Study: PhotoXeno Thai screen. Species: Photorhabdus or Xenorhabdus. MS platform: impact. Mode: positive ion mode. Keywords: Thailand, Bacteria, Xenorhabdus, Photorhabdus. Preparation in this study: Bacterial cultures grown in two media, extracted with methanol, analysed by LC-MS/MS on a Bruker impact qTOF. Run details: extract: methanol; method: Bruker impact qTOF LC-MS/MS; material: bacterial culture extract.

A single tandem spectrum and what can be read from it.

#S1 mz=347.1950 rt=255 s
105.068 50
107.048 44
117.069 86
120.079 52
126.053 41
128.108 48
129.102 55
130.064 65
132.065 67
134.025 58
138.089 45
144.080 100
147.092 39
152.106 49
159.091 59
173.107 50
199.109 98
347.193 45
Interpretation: Ion formula probably C19H27N2O4+. Estimated probability 0.54.
Peaks: m/z 347.193 C19H27N2O4+ (precursor); m/z 159.091 C10H11N2+; m/z 152.106 C9H14NO+; m/z 132.065 C5H10NO3+; m/z 130.064 C9H8N+; m/z 126.053 C6H8NO2+; m/z 117.069 C9H9+; m/z 107.048 C7H7O+
